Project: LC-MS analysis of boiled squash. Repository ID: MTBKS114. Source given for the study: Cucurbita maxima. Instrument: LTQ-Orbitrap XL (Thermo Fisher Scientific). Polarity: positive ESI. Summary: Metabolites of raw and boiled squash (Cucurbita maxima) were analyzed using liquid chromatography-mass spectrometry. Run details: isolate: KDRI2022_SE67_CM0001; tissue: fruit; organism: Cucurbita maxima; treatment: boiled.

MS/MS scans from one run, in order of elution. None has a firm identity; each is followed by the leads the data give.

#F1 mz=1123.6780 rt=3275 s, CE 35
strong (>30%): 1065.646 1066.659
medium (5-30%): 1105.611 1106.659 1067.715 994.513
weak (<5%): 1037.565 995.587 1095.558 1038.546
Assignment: Best ion formula, uncertain: C60H92N8NaO11+.

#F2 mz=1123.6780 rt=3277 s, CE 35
strong (>30%): 1065.662 1066.609
medium (5-30%): 1105.664 [C60H90N8NaO10+ (loss of H2O)] 1106.668 1067.686 994.560 1065.055 1037.672
weak (<5%): 995.479 1095.611 863.560 1038.661 1096.627
Assignment: C60H92N8NaO11+; most likely C60H92N8O11 as [M+Na]+. No structure assigned. This scan alone may not settle the call. Confidence 0.81.
Ranked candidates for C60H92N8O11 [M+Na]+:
0.29 Aureobasidin A, CCC(C)C1NC(=O)C2CCCN2C(=O)C(Cc2ccccc2)N(C)C(=O)C(Cc2ccccc2)NC(=O)C(C(C)C)N(C)C(=O)C(C(C)CC)OC(=O)C(C(C)(C)O)N(C)C(=O)C(CC(C)C)NC(=O)C(C(C)C)N(C)C1=O
0.71 not listed

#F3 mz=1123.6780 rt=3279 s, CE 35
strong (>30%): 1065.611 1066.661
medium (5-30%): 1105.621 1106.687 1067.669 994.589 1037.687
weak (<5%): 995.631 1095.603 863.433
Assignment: C60H92N8NaO11+; most likely C60H92N8O11 as [M+Na]+. No structure assigned. This scan alone may not settle the call. Confidence 0.81.
Ranked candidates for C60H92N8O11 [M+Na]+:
0.29 Aureobasidin A, CCC(C)C1NC(=O)C2CCCN2C(=O)C(Cc2ccccc2)N(C)C(=O)C(Cc2ccccc2)NC(=O)C(C(C)C)N(C)C(=O)C(C(C)CC)OC(=O)C(C(C)(C)O)N(C)C(=O)C(CC(C)C)NC(=O)C(C(C)C)N(C)C1=O
0.71 not listed

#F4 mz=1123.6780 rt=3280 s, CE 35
strong (>30%): 1065.618 [C58H86N6NaO11+ (loss of C2H6N2)] 1066.621 [C57H85N7NaO11+ (loss of C3H7N)]
medium (5-30%): 1105.678 [C60H90N8NaO10+ (loss of H2O)] 1106.665 1067.668 994.558 1037.656
weak (<5%): 995.620 1095.692
Assignment: C60H92N8NaO11+; most likely C60H92N8O11 as [M+Na]+. No structure assigned. This scan alone may not settle the call. Confidence 0.81.
Ranked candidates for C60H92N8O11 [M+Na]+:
0.29 Aureobasidin A, CCC(C)C1NC(=O)C2CCCN2C(=O)C(Cc2ccccc2)N(C)C(=O)C(Cc2ccccc2)NC(=O)C(C(C)C)N(C)C(=O)C(C(C)CC)OC(=O)C(C(C)(C)O)N(C)C(=O)C(CC(C)C)NC(=O)C(C(C)C)N(C)C1=O
0.71 not listed

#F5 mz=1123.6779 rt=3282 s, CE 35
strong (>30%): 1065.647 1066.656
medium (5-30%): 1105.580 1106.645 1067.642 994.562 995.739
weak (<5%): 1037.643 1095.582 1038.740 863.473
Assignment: Best ion formula, uncertain: C60H92N8NaO11+. This scan alone may not settle the call.

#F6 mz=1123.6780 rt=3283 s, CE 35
strong (>30%): 1065.618 [C58H86N6NaO11+ (loss of C2H6N2)] 1066.648
medium (5-30%): 1105.602 1106.656 [C60H89N7NaO11+ (loss of NH3)] 994.532 [C52H73N7NaO11+ (loss of C8H19N)] 1067.690
weak (<5%): 1037.596 995.557 1095.581 1038.576
Assignment: C60H92N8NaO11+; most likely C60H92N8O11 as [M+Na]+. No structure assigned. This scan alone may not settle the call. Confidence 0.81.
Ranked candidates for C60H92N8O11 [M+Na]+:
0.29 Aureobasidin A, CCC(C)C1NC(=O)C2CCCN2C(=O)C(Cc2ccccc2)N(C)C(=O)C(Cc2ccccc2)NC(=O)C(C(C)C)N(C)C(=O)C(C(C)CC)OC(=O)C(C(C)(C)O)N(C)C(=O)C(CC(C)C)NC(=O)C(C(C)C)N(C)C1=O
0.71 not listed

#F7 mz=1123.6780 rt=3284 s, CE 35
strong (>30%): 1065.632 1066.616 [C57H85N7NaO11+ (loss of C3H7N)]
medium (5-30%): 1105.618 1106.612 994.560 1067.652
weak (<5%): 995.601 863.502 1038.664
Assignment: [M+Na]+ of C60H92N8O11; a weak lead is Aureobasidin A, CCC(C)C1NC(=O)C2CCCN2C(=O)C(Cc2ccccc2)N(C)C(=O)C(Cc2ccccc2)NC(=O)C(C(C)C)N(C)C(=O)C(C(C)CC)OC(=O)C(C(C)(C)O)N(C)C(=O)C(CC(C)C)NC(=O)C(C(C)C)N(C)C1=O or something close to it. Confidence 0.60.

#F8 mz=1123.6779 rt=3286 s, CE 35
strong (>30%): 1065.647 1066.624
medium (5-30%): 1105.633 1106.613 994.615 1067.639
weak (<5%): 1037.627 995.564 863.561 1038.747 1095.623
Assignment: Best ion formula, uncertain: C60H92N8NaO11+.

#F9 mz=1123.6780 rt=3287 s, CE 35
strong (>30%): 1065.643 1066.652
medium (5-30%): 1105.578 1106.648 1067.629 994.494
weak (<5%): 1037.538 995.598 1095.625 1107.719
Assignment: Best ion formula, uncertain: C60H92N8NaO11+. This scan alone may not settle the call.

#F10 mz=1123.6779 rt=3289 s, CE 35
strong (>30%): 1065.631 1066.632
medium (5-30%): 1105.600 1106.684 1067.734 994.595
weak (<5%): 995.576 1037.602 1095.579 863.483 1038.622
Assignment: [M+Na]+ of C60H92N8O11; a weak lead is Aureobasidin A, CCC(C)C1NC(=O)C2CCCN2C(=O)C(Cc2ccccc2)N(C)C(=O)C(Cc2ccccc2)NC(=O)C(C(C)C)N(C)C(=O)C(C(C)CC)OC(=O)C(C(C)(C)O)N(C)C(=O)C(CC(C)C)NC(=O)C(C(C)C)N(C)C1=O or something close to it. This scan alone may not settle the call. Confidence 0.68.
Ranked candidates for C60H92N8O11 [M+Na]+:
0.68 Aureobasidin A, CCC(C)C1NC(=O)C2CCCN2C(=O)C(Cc2ccccc2)N(C)C(=O)C(Cc2ccccc2)NC(=O)C(C(C)C)N(C)C(=O)C(C(C)CC)OC(=O)C(C(C)(C)O)N(C)C(=O)C(CC(C)C)NC(=O)C(C(C)C)N(C)C1=O
0.32 not listed

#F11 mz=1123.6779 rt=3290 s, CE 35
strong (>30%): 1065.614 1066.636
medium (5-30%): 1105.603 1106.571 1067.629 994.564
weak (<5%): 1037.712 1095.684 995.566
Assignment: [M+Na]+ of C60H92N8O11; a weak lead is Aureobasidin A, CCC(C)C1NC(=O)C2CCCN2C(=O)C(Cc2ccccc2)N(C)C(=O)C(Cc2ccccc2)NC(=O)C(C(C)C)N(C)C(=O)C(C(C)CC)OC(=O)C(C(C)(C)O)N(C)C(=O)C(CC(C)C)NC(=O)C(C(C)C)N(C)C1=O or something close to it. This scan alone may not settle the call. Confidence 0.68.
Ranked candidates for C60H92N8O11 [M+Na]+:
0.68 Aureobasidin A, CCC(C)C1NC(=O)C2CCCN2C(=O)C(Cc2ccccc2)N(C)C(=O)C(Cc2ccccc2)NC(=O)C(C(C)C)N(C)C(=O)C(C(C)CC)OC(=O)C(C(C)(C)O)N(C)C(=O)C(CC(C)C)NC(=O)C(C(C)C)N(C)C1=O
0.32 not listed

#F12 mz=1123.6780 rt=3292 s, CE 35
strong (>30%): 1065.689 1066.630
medium (5-30%): 1105.651 1106.669 994.569 1067.648
weak (<5%): 1037.634 995.547 [C53H76N6NaO11+ (loss of C7H16N2)] 1095.694
Assignment: [M+Na]+ of C60H92N8O11; a weak lead is Aureobasidin A, CCC(C)C1NC(=O)C2CCCN2C(=O)C(Cc2ccccc2)N(C)C(=O)C(Cc2ccccc2)NC(=O)C(C(C)C)N(C)C(=O)C(C(C)CC)OC(=O)C(C(C)(C)O)N(C)C(=O)C(CC(C)C)NC(=O)C(C(C)C)N(C)C1=O or something close to it. This scan alone may not settle the call. Confidence 0.68.
Ranked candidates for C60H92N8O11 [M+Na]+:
0.68 Aureobasidin A, CCC(C)C1NC(=O)C2CCCN2C(=O)C(Cc2ccccc2)N(C)C(=O)C(Cc2ccccc2)NC(=O)C(C(C)C)N(C)C(=O)C(C(C)CC)OC(=O)C(C(C)(C)O)N(C)C(=O)C(CC(C)C)NC(=O)C(C(C)C)N(C)C1=O
0.32 not listed

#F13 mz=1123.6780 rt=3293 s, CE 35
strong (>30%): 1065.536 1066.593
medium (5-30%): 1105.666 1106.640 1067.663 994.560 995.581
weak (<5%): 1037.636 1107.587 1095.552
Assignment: Best ion formula, uncertain: C60H92N8NaO11+. This scan alone may not settle the call. Much of the strong signal is not assigned to this ion.

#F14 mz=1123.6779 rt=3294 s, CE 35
strong (>30%): 1065.592 [C56H82N8NaO11+ (loss of C4H10)] 1066.645 [C59H89N5NaO11+ (loss of CH3N3)]
medium (5-30%): 1105.659 [C60H90N8NaO10+ (loss of H2O)] 1106.691 994.550 [C54H77N5NaO11+ (loss of C6H15N3)] 1067.623
weak (<5%): 1037.656 995.621 1095.698 1038.622
Assignment: [M+Na]+ of C60H92N8O11; a weak lead is Aureobasidin A, CCC(C)C1NC(=O)C2CCCN2C(=O)C(Cc2ccccc2)N(C)C(=O)C(Cc2ccccc2)NC(=O)C(C(C)C)N(C)C(=O)C(C(C)CC)OC(=O)C(C(C)(C)O)N(C)C(=O)C(CC(C)C)NC(=O)C(C(C)C)N(C)C1=O or something close to it. This scan alone may not settle the call. Confidence 0.68.
Ranked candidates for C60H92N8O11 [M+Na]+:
0.68 Aureobasidin A, CCC(C)C1NC(=O)C2CCCN2C(=O)C(Cc2ccccc2)N(C)C(=O)C(Cc2ccccc2)NC(=O)C(C(C)C)N(C)C(=O)C(C(C)CC)OC(=O)C(C(C)(C)O)N(C)C(=O)C(CC(C)C)NC(=O)C(C(C)C)N(C)C1=O
0.32 not listed

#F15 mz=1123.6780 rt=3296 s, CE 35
strong (>30%): 1065.618 [C58H86N6NaO11+ (loss of C2H6N2)] 1066.619 [C57H85N7NaO11+ (loss of C3H7N)]
medium (5-30%): 1105.669 [C60H90N8NaO10+ (loss of H2O)] 1106.627 1067.672 994.582
weak (<5%): 995.563 1037.592 [C56H82N6NaO11+ (loss of C4H10N2)] 863.458 1095.634
Assignment: C60H92N8NaO11+; most likely C60H92N8O11 as [M+Na]+. No structure assigned. This scan alone may not settle the call. Confidence 0.81.
Ranked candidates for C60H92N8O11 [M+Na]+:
0.29 Aureobasidin A, CCC(C)C1NC(=O)C2CCCN2C(=O)C(Cc2ccccc2)N(C)C(=O)C(Cc2ccccc2)NC(=O)C(C(C)C)N(C)C(=O)C(C(C)CC)OC(=O)C(C(C)(C)O)N(C)C(=O)C(CC(C)C)NC(=O)C(C(C)C)N(C)C1=O
0.71 not listed

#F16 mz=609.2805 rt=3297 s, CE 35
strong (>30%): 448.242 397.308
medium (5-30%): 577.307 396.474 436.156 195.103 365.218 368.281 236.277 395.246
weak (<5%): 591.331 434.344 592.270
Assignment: Best ion formula, uncertain: C33H41N2O9+. This scan alone may not settle the call.

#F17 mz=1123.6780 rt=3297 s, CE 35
strong (>30%): 1065.606 [C56H82N8NaO11+ (loss of C4H10)] 1066.664
medium (5-30%): 1105.631 1106.649 [C60H89N7NaO11+ (loss of NH3)] 994.592 1067.777
weak (<5%): 1037.598 995.664 1095.578 863.469
Assignment: [M+Na]+ of C60H92N8O11; a weak lead is Aureobasidin A, CCC(C)C1NC(=O)C2CCCN2C(=O)C(Cc2ccccc2)N(C)C(=O)C(Cc2ccccc2)NC(=O)C(C(C)C)N(C)C(=O)C(C(C)CC)OC(=O)C(C(C)(C)O)N(C)C(=O)C(CC(C)C)NC(=O)C(C(C)C)N(C)C1=O or something close to it. This scan alone may not settle the call. Confidence 0.68.
Ranked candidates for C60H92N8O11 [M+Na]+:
0.68 Aureobasidin A, CCC(C)C1NC(=O)C2CCCN2C(=O)C(Cc2ccccc2)N(C)C(=O)C(Cc2ccccc2)NC(=O)C(C(C)C)N(C)C(=O)C(C(C)CC)OC(=O)C(C(C)(C)O)N(C)C(=O)C(CC(C)C)NC(=O)C(C(C)C)N(C)C1=O
0.32 not listed

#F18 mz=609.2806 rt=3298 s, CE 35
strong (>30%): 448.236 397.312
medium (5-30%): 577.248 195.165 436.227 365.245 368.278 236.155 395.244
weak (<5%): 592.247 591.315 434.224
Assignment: Best ion formula, uncertain: C33H41N2O9+. This scan alone may not settle the call.

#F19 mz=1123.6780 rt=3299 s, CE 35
strong (>30%): 1065.589 [C56H82N8NaO11+ (loss of C4H10)] 1066.639 [C59H89N5NaO11+ (loss of CH3N3)]
medium (5-30%): 1105.645 1106.661 [C60H89N7NaO11+ (loss of NH3)] 994.573 1067.643
weak (<5%): 995.553 1037.614 1107.765 1095.609 1038.546
Assignment: [M+Na]+ of C60H92N8O11; a weak lead is Aureobasidin A, CCC(C)C1NC(=O)C2CCCN2C(=O)C(Cc2ccccc2)N(C)C(=O)C(Cc2ccccc2)NC(=O)C(C(C)C)N(C)C(=O)C(C(C)CC)OC(=O)C(C(C)(C)O)N(C)C(=O)C(CC(C)C)NC(=O)C(C(C)C)N(C)C1=O or something close to it. Confidence 0.60.
Ranked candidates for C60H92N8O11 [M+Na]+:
0.32 Aureobasidin A, CCC(C)C1NC(=O)C2CCCN2C(=O)C(Cc2ccccc2)N(C)C(=O)C(Cc2ccccc2)NC(=O)C(C(C)C)N(C)C(=O)C(C(C)CC)OC(=O)C(C(C)(C)O)N(C)C(=O)C(CC(C)C)NC(=O)C(C(C)C)N(C)C1=O
0.68 not listed

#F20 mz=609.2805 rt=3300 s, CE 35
strong (>30%): 448.177 [C26H26NO6+ (loss of C7H15NO3)] 397.291 [C30H37+]
medium (5-30%): 577.290 396.430 195.122 [C8H19O5+] 365.248 [C25H33O2+] 436.228 [C30H30NO2+ (loss of C3H11NO7)] 368.173 236.116 395.252 [C21H35N2O5+]
weak (<5%): 592.281
Assignment: [M+H]+ of C33H40N2O9; best candidate, uncertain: Reserpine, COC(=O)C1C2CC3c4[nH]c5cc(OC)ccc5c4CCN3CC2CC(OC(=O)c2cc(OC)c(OC)c(OC)c2)C1OC. This scan alone may not settle the call. Confidence 0.56.
Ranked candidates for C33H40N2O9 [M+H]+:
0.56 Reserpine, COC(=O)C1C2CC3c4[nH]c5cc(OC)ccc5c4CCN3CC2CC(OC(=O)c2cc(OC)c(OC)c(OC)c2)C1OC
0.07 Methoserpidine, COC(=O)C1C2CC3c4[nH]c5ccc(OC)cc5c4CCN3CC2CC(OC(=O)c2cc(OC)c(OC)c(OC)c2)C1OC
0.37 not listed

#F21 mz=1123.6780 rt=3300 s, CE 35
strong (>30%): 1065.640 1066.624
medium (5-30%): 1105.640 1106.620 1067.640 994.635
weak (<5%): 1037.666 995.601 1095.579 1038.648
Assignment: Best ion formula, uncertain: C60H92N8NaO11+.

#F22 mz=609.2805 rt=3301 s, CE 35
strong (>30%): 448.252 397.291 [C30H37+] 395.262
medium (5-30%): 449.241 577.260 [C32H37N2O8+ (loss of CH4O)] 396.411 398.239 195.073 365.225 436.217 368.198 236.176 578.314 366.198 363.256
weak (<5%): 591.343 592.297
Assignment: Best ion formula, uncertain: C33H41N2O9+. This scan alone may not settle the call. Confidence 0.87.
